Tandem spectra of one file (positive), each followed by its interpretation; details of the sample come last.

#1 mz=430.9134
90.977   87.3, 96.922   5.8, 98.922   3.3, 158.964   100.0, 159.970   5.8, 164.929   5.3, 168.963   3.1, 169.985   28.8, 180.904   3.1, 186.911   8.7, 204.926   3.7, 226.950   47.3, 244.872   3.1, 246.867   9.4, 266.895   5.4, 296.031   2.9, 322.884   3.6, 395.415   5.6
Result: Reads as salt cluster ion (C6H6O12Na7+). Elutes at 0.2 min.

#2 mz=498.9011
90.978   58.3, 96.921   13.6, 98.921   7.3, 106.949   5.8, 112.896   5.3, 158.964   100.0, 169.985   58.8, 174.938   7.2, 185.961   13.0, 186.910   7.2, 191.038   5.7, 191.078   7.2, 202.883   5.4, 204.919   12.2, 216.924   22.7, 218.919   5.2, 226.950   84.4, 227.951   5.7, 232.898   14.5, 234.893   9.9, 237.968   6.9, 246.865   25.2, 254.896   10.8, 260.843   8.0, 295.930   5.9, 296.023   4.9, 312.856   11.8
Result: Reads as salt cluster ion (C7H3O10F6Na6+). A better scan would help confirm this. Elutes at 0.2 min.

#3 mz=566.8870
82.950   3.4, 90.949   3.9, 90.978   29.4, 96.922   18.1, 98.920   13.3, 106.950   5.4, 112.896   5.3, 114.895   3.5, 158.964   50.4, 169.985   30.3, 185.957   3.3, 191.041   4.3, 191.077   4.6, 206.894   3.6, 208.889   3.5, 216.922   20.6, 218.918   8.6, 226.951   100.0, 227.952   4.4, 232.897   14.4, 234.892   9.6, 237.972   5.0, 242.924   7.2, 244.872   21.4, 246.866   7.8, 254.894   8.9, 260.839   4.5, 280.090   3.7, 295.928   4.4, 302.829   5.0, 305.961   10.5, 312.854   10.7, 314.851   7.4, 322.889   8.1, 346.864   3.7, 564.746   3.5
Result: Reads as inorganic or metal-containing ion. Elutes at 0.2 min.

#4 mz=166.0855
79.055   4.1, 84.961   26.9, 93.072   7.8, 95.052   8.1, 102.047   2.8, 102.972   3.4, 103.055   71.7 <C8H7+ (CH5NO2 lost)>, 104.058   7.0, 105.046   8.2, 120.081   100.0 <C8H10N+ phenylalanine immonium>, 121.085   14.4
Result: [M+H]+ of C9H11NO2, probably Phenylalanine, NC(Cc1ccccc1)C(=O)O. A better scan would help confirm this. Elutes at 0.5 min.
Chance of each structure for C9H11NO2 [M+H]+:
  0.76 Phenylalanine, NC(Cc1ccccc1)C(=O)O
  0.24 not listed

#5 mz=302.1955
67.061   4.6, 81.072   25.2, 84.081   8.0 <C5H10N+>, 85.070   3.9, 85.085   6.1, 102.092   100.0 <C5H12NO+>, 103.095   7.0, 123.117   48.8 <C9H15+>, 124.124   4.8, 128.107   11.0 <C7H14NO+>, 263.902   5.9, 302.192   24.7
Result: Ion C15H28NO5+, likely [M+H]+ of C15H27NO5; structure open. A better scan would help confirm this. Elutes at 0.8 min.

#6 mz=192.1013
106.066   5.5 <C7H8N+ (C4H6O2 lost)>, 107.050   11.6 <C7H7O+ (C4H7NO lost)>, 107.074   18.5, 108.080   15.5 <C7H10N+ (C4H4O2 lost)>, 134.061   12.8, 135.044   25.9 <C8H7O2+ (C3H7N lost)>, 149.083   26.7 <C9H11NO+•>, 150.090   41.8, 174.090   5.1, 181.073   6.9, 192.101   100.0 <precursor>
Result: Ion formula C11H14NO2+; adduct and structure open. Likely class: Pyridines and derivatives. Elutes at 2.4 min.

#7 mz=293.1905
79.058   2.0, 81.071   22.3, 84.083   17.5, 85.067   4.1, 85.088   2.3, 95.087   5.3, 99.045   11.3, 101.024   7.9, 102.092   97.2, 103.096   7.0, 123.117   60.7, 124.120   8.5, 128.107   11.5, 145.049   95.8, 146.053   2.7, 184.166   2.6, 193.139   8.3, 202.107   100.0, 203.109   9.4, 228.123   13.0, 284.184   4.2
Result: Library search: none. Formula: undetermined. Small ions: 123.117 C9H15+, 102.092 C5H12NO+. Elutes at 2.6 min.

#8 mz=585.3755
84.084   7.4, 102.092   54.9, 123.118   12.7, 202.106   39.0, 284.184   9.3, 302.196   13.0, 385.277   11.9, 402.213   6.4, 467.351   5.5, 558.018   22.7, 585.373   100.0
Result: Ion C30H53N2O9+, likely [M+H]+ of C30H52N2O9; structure open. Elutes at 2.6 min.

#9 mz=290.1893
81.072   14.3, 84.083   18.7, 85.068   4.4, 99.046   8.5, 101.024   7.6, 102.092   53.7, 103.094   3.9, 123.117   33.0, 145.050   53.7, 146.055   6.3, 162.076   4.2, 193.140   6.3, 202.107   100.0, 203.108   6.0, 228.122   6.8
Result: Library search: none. Formula: undetermined. Small ions: 123.117 C9H15+, 102.092 C5H12NO+. Elutes at 2.9 min.

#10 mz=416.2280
81.072   5.3, 84.082   5.5 <C5H10N+>, 99.044   3.1, 102.092   9.8, 115.037   6.3, 123.117   26.3 <C9H15+>, 124.121   2.8, 145.049   24.0 <C6H9O4+>, 159.065   16.8 <C7H11O4+>, 162.077   4.7 <C6H12NO4+>, 176.094   2.6, 184.095   2.1, 202.106   100.0, 203.111   10.2, 216.122   44.8 <C10H18NO4+>, 217.128   5.6, 228.122   3.8, 313.205   2.1, 416.232   14.1 <precursor>
Result: Ion C20H34NO8+, likely [M+H]+ of C20H33NO8; structure open. A better scan would help confirm this. Elutes at 2.9 min.
Chance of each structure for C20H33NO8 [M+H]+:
  0.16 COC(=O)CCC(=O)OCCN1C(C)(C)CC(OC(=O)CCC(=O)O)CC1(C)C (in silico)
  0.84 not listed

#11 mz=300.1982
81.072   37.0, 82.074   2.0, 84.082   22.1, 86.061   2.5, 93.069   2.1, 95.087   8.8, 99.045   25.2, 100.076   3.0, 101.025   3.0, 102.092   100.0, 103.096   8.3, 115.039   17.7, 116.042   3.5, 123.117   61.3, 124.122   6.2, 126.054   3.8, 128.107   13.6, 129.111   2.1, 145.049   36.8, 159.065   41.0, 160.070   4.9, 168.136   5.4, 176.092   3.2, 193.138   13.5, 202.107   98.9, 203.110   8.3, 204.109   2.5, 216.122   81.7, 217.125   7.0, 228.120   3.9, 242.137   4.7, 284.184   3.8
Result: Reads as magnesium adduct ion (MgC12H31NO4Na+). Elutes at 2.9 min.

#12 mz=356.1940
164.106   5.6 <C10H14NO+>, 244.117   3.0, 271.141   35.5 <C14H20N2NaO2+ (C4H7NO lost)>, 272.147   4.9, 356.194   100.0 <precursor>
Result: Ion C18H27N3NaO3+, likely [M+Na]+ of C18H27N3O3; structure open. Another ion of the same compound would help confirm this. Elutes at 2.9 min.

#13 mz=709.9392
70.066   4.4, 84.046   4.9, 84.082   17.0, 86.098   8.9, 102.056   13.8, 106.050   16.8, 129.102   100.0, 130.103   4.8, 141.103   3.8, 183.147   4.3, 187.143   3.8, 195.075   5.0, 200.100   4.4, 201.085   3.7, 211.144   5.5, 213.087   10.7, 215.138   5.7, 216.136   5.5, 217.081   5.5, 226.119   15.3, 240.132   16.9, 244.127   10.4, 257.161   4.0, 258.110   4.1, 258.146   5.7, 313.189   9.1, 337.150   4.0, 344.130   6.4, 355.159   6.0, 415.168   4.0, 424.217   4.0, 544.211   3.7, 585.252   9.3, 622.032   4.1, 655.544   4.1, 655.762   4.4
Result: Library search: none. Formula: undetermined. Small ions: 106.050 C3H8NO3+, 102.056 C4H8NO2+. Elutes at 3.0 min.

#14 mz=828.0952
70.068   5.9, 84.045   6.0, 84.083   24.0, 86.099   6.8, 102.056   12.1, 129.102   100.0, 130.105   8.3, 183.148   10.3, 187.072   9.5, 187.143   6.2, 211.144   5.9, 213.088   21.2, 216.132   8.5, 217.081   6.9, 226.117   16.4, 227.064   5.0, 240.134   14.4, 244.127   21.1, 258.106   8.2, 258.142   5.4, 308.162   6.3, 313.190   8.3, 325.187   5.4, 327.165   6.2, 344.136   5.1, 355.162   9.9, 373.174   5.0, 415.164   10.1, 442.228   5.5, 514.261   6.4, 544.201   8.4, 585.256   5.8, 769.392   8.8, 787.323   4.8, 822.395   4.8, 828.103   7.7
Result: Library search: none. Formula: undetermined. Small ions: 102.056 C4H8NO2+, 84.045 C4H6NO+. Elutes at 3.0 min.

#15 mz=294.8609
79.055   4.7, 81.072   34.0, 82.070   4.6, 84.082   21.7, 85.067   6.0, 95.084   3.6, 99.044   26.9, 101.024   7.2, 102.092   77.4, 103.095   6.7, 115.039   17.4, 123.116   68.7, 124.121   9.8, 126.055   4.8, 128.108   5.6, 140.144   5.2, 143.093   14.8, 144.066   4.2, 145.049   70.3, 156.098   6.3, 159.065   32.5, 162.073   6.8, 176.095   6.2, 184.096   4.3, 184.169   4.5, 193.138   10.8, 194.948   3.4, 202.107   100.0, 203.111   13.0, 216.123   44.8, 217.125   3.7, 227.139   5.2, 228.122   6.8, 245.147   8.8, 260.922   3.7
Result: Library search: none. Formula: undetermined. Elutes at 3.1 min.

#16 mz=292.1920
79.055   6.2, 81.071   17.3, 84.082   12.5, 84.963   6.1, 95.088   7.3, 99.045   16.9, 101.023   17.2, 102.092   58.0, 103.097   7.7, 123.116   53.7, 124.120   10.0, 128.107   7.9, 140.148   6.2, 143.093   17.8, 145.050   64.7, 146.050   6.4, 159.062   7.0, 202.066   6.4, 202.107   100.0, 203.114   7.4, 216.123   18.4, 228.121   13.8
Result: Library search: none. Formula: undetermined. Small ions: 123.116 C9H15+, 101.023 C4H5O3+, 99.045 C5H7O2+, 79.055 C6H7+. Elutes at 3.1 min.

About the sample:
Sample origin: Mus musculus
Mass spectrometer: impact
Preparation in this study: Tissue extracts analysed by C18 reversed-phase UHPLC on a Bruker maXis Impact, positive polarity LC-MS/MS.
Method: C18 RP-UHPLC positive maXis Impact
Treatment: Candida colonization
Material: uterus
Repository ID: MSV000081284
